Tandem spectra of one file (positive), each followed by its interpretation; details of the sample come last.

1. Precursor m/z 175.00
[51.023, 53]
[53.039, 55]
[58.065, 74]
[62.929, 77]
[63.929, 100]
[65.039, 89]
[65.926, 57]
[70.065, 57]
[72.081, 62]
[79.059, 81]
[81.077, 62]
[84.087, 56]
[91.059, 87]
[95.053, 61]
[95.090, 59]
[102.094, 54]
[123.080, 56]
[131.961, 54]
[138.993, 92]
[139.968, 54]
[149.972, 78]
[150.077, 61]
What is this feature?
Likely inorganic or metal-containing ion. A better scan would help confirm this. It comes off at 430 s.

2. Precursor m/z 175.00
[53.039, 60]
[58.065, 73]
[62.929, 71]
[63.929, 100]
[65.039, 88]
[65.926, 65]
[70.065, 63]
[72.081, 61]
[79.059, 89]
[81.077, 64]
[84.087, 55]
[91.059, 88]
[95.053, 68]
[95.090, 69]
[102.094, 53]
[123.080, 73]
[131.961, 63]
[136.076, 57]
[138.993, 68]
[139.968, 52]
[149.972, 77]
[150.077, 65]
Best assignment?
Likely inorganic or metal-containing ion. A better scan would help confirm this. It comes off at 431 s.

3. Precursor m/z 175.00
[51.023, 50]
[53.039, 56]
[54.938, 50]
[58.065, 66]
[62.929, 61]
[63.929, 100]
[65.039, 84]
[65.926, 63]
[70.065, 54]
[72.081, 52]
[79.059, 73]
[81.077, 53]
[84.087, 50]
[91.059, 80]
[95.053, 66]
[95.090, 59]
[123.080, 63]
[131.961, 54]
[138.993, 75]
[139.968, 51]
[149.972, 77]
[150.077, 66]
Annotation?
Likely inorganic or metal-containing ion. A better scan would help confirm this. It comes off at 431 s.

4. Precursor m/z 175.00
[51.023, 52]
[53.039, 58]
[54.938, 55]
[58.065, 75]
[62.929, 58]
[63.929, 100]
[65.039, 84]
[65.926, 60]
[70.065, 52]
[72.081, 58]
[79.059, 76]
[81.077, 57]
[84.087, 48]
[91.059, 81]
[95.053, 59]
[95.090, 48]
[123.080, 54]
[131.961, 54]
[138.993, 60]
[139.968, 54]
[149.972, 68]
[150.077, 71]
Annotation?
Likely inorganic or metal-containing ion. A better scan would help confirm this. It comes off at 432 s.

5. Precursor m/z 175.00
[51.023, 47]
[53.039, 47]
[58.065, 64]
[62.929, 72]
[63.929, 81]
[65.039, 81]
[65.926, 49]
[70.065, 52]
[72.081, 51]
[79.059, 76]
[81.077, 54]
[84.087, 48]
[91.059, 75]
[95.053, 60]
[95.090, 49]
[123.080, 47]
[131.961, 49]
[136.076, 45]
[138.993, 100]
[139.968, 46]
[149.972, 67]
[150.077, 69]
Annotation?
Likely inorganic or metal-containing ion. A better scan would help confirm this. It comes off at 432 s.

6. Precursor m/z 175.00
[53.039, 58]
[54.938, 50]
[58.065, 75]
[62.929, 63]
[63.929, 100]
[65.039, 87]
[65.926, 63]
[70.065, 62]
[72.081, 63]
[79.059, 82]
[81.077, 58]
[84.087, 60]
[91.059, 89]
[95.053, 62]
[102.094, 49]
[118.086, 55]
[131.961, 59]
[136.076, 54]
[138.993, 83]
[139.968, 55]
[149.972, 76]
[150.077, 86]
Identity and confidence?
Likely inorganic or metal-containing ion. A better scan would help confirm this. It comes off at 433 s.

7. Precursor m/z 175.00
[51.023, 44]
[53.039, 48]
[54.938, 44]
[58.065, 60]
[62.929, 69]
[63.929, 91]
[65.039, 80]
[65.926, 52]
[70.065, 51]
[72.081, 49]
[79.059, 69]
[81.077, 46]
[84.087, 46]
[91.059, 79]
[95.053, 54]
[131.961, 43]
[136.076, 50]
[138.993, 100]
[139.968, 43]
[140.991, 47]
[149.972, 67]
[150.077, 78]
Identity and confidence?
Likely inorganic or metal-containing ion. A better scan would help confirm this. It comes off at 434 s.

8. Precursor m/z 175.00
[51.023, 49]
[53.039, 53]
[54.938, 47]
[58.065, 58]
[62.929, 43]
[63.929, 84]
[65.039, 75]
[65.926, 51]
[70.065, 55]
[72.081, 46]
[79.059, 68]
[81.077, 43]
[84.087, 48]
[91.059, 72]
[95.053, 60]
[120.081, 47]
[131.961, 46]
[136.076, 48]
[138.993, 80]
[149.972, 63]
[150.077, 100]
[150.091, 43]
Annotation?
Likely inorganic or metal-containing ion. A better scan would help confirm this. It comes off at 434 s.

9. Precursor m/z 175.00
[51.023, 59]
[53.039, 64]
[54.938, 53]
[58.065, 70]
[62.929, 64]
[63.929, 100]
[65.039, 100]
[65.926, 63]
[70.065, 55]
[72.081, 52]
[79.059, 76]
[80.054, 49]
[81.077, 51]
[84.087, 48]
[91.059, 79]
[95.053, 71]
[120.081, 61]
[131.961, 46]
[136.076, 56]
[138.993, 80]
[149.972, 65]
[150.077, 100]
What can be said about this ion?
Likely inorganic or metal-containing ion. A better scan would help confirm this. It comes off at 435 s.

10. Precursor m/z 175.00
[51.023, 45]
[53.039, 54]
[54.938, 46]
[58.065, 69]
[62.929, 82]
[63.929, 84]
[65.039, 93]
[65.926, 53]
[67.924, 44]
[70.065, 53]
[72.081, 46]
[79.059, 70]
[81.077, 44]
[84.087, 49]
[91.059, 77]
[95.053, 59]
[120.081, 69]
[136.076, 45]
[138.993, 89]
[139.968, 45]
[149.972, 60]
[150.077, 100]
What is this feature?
Likely inorganic or metal-containing ion. A better scan would help confirm this. It comes off at 435 s.

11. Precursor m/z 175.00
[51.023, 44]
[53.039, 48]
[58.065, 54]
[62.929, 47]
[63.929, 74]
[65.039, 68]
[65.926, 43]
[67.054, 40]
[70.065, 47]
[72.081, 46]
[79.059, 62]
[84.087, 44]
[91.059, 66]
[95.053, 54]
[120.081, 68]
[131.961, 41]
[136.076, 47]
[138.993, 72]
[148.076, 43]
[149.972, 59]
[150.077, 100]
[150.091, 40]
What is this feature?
Likely inorganic or metal-containing ion. A better scan would help confirm this. It comes off at 436 s.

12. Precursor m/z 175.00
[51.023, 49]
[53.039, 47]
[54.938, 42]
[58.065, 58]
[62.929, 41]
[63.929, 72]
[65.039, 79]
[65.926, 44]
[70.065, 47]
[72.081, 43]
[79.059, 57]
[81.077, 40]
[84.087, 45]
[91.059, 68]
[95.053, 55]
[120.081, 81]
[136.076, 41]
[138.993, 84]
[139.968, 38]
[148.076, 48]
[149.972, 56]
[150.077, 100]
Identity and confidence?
Likely inorganic or metal-containing ion. A better scan would help confirm this. It comes off at 437 s.

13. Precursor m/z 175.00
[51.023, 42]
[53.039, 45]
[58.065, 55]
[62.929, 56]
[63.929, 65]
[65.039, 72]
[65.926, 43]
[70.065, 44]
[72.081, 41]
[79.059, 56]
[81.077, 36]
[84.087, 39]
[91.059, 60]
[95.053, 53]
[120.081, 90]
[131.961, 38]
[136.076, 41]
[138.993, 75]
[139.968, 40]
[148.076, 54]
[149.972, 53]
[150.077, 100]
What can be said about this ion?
Likely inorganic or metal-containing ion. A better scan would help confirm this. It comes off at 437 s.

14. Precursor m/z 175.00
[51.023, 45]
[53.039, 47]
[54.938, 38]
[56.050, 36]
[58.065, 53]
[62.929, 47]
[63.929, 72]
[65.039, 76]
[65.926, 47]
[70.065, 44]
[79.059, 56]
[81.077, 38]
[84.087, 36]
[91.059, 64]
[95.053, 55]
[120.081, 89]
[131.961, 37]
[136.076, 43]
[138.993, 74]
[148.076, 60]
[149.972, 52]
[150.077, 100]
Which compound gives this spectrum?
Likely inorganic or metal-containing ion. A better scan would help confirm this. It comes off at 438 s.

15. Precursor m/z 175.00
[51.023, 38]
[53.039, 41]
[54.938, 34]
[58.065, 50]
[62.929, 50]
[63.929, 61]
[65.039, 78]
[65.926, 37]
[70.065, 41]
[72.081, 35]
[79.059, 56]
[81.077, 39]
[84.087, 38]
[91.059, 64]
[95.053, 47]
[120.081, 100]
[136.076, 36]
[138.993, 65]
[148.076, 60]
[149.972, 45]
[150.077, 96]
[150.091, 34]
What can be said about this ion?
Likely inorganic or metal-containing ion. A better scan would help confirm this. It comes off at 438 s.

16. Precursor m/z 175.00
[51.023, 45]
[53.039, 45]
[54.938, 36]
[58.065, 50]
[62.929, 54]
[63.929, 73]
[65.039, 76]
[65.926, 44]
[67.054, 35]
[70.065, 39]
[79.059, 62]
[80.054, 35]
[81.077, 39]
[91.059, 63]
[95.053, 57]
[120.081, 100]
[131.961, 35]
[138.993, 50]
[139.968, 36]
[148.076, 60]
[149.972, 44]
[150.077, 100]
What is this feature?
Likely inorganic or metal-containing ion. A better scan would help confirm this. It comes off at 439 s.

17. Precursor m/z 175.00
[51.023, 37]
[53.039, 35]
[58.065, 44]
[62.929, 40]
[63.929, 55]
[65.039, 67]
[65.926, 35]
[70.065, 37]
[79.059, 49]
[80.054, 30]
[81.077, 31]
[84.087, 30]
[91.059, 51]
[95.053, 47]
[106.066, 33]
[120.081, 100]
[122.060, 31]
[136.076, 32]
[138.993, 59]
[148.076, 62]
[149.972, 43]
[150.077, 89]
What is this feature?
Likely inorganic or metal-containing ion. A better scan would help confirm this. It comes off at 440 s.

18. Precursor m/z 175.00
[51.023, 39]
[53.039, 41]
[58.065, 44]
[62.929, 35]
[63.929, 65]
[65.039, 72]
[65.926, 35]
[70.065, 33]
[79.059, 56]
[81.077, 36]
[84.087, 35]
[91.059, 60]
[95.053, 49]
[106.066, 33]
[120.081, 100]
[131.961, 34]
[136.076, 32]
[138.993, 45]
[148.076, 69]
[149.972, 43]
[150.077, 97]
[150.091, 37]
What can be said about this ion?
Likely inorganic or metal-containing ion. A better scan would help confirm this. It comes off at 440 s.

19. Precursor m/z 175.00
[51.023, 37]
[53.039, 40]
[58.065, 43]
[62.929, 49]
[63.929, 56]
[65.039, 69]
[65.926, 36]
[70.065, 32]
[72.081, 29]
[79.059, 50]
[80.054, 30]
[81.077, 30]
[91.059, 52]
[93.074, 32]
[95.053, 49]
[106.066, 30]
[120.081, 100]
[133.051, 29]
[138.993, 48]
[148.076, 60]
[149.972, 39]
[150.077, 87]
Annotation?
Likely inorganic or metal-containing ion. A better scan would help confirm this. It comes off at 441 s.

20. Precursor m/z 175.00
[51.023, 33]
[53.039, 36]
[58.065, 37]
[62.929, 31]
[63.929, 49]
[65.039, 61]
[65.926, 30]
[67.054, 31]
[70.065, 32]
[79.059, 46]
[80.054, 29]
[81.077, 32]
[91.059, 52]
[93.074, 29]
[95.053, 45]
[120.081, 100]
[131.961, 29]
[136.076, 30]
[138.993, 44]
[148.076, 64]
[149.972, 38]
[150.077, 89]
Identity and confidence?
Likely inorganic or metal-containing ion. A better scan would help confirm this. It comes off at 441 s.

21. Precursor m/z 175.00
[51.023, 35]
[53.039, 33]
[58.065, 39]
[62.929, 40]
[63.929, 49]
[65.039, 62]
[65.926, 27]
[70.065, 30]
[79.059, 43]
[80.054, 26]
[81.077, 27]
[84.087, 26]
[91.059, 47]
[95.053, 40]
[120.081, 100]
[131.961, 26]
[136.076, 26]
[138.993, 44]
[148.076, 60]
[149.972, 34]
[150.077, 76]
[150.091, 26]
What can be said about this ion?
Likely inorganic or metal-containing ion. A better scan would help confirm this. It comes off at 442 s.

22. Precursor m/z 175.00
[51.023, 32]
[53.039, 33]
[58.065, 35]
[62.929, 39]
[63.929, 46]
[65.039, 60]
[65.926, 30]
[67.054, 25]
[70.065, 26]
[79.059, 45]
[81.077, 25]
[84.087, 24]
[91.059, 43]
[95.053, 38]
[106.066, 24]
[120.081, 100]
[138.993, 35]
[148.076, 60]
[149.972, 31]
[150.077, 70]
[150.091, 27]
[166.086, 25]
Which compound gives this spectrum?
Likely inorganic or metal-containing ion. A better scan would help confirm this. It comes off at 443 s.

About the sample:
Study organism: Air samples (PM2.5)
Instrument: Q Exactive HF-X
Material: PM2.5 air particulate
Extract: water (water-soluble organic compounds)
Project: MCOH LC-Orbitrap HRMS ESI+ WSOC Dataset
